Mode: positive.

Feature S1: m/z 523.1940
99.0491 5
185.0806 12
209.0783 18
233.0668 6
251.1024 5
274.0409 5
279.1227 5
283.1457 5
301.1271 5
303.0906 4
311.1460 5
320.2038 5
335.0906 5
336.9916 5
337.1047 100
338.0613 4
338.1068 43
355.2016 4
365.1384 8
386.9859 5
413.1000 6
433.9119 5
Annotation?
Ranked ion formulas (unconfirmed): C21H35N2O11S+ (score 0.11, explains 85%). Eluted at 2.3 min.

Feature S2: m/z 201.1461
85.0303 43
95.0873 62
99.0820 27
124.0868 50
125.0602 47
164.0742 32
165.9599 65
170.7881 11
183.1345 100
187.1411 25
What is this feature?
Unknown. Eluted at 2.3 min.

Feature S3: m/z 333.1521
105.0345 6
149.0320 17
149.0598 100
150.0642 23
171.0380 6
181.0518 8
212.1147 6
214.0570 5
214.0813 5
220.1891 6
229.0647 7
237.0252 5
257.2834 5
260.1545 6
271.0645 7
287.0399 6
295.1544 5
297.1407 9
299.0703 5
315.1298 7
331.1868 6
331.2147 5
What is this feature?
Ion formula probably C18H22NO5+. What was isolated is the M+1 isotope of that ion. Confidence 0.73. Eluted at 2.4 min.

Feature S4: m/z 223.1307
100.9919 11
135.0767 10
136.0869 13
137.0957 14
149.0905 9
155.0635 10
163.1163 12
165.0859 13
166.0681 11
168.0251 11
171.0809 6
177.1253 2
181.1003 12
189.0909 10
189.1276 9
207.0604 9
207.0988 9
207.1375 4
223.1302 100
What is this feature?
Losses from the precursor: CH2O2 to 177.1253. Eluted at 3.0 min.

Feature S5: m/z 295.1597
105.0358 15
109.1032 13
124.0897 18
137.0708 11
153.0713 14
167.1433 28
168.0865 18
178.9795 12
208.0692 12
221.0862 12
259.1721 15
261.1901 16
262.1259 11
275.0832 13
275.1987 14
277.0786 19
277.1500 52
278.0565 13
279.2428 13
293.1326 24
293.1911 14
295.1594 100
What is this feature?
Losses from the precursor: H2O to 277.1500. Eluted at 3.4 min.

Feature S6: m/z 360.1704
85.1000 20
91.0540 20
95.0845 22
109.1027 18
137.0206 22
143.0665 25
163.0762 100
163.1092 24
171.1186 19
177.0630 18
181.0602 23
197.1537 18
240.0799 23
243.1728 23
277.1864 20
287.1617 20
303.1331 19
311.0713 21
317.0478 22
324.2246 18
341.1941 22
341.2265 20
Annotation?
Small ions: 109.1027 C8H13+, 85.1000 C6H13+. Eluted at 3.5 min.

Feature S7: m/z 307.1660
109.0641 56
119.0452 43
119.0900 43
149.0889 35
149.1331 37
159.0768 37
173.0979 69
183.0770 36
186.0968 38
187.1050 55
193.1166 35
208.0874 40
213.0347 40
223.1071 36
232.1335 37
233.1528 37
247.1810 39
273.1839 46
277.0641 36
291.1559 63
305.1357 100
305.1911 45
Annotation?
Losses from the precursor: C2H5NO2 to 232.1335. Small ions: 149.1331 C11H17+. Eluted at 3.6 min.

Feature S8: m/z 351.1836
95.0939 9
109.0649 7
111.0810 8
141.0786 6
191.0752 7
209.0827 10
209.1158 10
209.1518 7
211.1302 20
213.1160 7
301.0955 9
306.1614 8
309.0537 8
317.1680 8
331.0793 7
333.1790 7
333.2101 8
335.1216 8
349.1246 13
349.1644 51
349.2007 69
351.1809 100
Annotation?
Losses from the precursor: CH3NO to 306.1614. Eluted at 3.7 min.

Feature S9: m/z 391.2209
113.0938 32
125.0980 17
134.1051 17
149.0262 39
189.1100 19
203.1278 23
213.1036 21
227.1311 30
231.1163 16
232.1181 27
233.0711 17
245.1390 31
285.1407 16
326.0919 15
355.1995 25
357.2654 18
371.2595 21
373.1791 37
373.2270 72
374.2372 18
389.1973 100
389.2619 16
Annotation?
Losses from the precursor: 2 H2O to 355.1995. Small ions: 125.0980 C8H13O+. Eluted at 4.0 min.

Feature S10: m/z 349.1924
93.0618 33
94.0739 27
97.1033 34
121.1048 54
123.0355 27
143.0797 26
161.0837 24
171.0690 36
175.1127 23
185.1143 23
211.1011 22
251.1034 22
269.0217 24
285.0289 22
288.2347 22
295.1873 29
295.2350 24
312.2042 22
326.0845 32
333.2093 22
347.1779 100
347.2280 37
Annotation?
Unassigned. Eluted at 4.8 min.

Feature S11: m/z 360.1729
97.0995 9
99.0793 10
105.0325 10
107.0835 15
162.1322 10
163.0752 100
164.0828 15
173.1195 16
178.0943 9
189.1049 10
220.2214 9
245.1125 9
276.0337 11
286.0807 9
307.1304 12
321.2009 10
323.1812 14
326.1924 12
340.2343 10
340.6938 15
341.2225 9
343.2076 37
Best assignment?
Small ions: 97.0995 C7H13+. Eluted at 4.9 min.

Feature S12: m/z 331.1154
105.0364 14
109.1057 4
111.0791 3
119.0322 4
121.0249 8
123.0686 4
133.0875 5 C6H13O3+
149.0586 100 C9H9O2+
150.0656 7
165.0513 29
166.0633 7
174.1172 4
209.1019 4
265.1666 4
271.2555 5
294.2120 4
295.2296 5
297.2478 4
313.2382 5
315.0712 4
315.1948 5
329.1700 10
Best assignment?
Ion formula probably C18H19O6+. Confidence 0.54. Eluted at 5.6 min.

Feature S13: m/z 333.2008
105.0290 15
109.0928 7
131.0870 5 C10H11+
143.1098 5
148.8170 5
149.0178 9
149.0606 100 C9H9O2+
150.0625 11
181.0885 5
181.1594 6 C12H21O+
194.0929 5
199.0233 6
204.1039 7
215.0301 6
261.0527 5
279.2434 5
298.1877 7
315.1925 8 C18H28NaO3+
315.2675 5
316.2325 5
317.2145 5
331.2099 6
What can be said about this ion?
Ion formula probably C18H30NaO4+. Another ion of the same compound would help confirm this. Confidence 0.83. Eluted at 5.7 min.

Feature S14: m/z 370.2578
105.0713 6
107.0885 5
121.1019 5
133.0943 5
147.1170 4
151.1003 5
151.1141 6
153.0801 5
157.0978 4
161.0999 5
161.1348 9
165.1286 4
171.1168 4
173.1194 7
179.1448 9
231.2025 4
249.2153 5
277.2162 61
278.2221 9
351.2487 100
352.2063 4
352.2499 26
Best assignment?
Ion formula probably C20H36NO5+. Some main peaks are unassigned, so the spectrum may be mixed. Eluted at 5.7 min.

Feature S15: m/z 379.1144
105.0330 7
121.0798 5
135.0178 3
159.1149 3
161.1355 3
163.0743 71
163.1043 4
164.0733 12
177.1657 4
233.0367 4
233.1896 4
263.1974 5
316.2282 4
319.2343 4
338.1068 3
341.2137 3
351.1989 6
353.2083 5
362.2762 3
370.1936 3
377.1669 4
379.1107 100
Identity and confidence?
Ranked ion formulas (unconfirmed): C18H23N2O3S2+ (score 0.18, explains 55%). Eluted at 6.0 min.

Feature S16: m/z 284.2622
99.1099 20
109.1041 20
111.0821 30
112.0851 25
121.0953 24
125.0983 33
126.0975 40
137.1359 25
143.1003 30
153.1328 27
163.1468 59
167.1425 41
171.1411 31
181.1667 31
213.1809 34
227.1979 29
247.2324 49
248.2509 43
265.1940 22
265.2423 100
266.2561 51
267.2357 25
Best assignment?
Losses from the precursor: NH3 to 267.2357. Small ions: 111.0821 C7H11O+. Eluted at 6.4 min.

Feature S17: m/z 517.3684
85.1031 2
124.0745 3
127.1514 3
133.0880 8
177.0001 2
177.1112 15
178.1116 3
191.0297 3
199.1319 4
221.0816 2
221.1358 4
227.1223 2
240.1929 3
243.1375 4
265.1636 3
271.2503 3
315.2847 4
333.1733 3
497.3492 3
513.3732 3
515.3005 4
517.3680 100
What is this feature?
Ion formula probably C26H54NaO8+. Another ion of the same compound would help confirm this. Eluted at 6.4 min.

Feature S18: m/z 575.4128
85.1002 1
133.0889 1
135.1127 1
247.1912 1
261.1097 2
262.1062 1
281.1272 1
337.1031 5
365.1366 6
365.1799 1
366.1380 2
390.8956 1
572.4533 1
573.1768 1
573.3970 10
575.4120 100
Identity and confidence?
Ion formula probably C29H60NaO9+. Another ion of the same compound would help confirm this. Eluted at 6.5 min.

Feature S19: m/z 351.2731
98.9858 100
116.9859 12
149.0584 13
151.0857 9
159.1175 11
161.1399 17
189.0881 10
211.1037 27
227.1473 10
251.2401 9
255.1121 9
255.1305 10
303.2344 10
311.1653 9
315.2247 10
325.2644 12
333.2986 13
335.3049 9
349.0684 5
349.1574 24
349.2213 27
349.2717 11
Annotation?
Small ions: 161.1399 C6H17N4O+. Eluted at 7.4 min.

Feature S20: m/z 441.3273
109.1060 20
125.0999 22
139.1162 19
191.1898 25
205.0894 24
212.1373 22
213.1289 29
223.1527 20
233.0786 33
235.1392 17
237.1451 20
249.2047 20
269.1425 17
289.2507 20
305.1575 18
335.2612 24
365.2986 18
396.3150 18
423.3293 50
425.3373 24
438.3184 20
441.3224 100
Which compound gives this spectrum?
Not annotated. Eluted at 7.5 min.

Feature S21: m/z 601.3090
179.0645 4
259.0318 7
261.0999 5
261.1450 3 C14H22NaO3+
315.0880 10
316.0772 4
317.1151 3
330.1654 3
337.1049 3
365.1359 16
389.2717 3 C24H37O4+
425.1536 3
427.1820 5 C19H33NaO7P+
471.1575 5
499.2474 5
500.2160 3
501.2672 5
527.2237 4
545.2520 9 C24H43NaO10P+
599.3173 3
599.4139 4
601.3098 100 C28H51NaO10P+ (precursor)
Annotation?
Likely formula C28H51O10P ([M+Na]+, ion C28H51NaO10P+). A better scan would help confirm this. Confidence 0.75. Eluted at 7.5 min.

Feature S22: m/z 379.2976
98.9851 100
99.1254 3
105.0356 6
116.9950 6
159.0795 8
159.1172 6 C12H15+
185.1581 5
193.8341 5
195.1266 14
198.1873 6
227.1981 6
236.9952 4
239.1520 6
251.1421 5 C16H20NaO+
253.1583 5 C16H22NaO+
279.1521 5
291.2042 8
357.1818 7
377.3297 8
Identity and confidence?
Ion formula probably C25H40NaO+. Another ion of the same compound would help confirm this. Confidence 0.59. Eluted at 8.2 min.

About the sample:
Sample origin: Homo sapiens
Instrument: maXis
Preparation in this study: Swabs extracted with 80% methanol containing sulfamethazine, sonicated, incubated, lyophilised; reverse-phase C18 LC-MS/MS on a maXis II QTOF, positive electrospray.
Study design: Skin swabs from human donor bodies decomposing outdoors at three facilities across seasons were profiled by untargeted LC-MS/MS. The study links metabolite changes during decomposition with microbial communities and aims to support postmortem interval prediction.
Run details: treatment: decomposition of donor body outdoors; extract: 80% methanol; method: reverse phase C18, positive ESI, maXis II; clinical group: deceased; material: skin swab
Study: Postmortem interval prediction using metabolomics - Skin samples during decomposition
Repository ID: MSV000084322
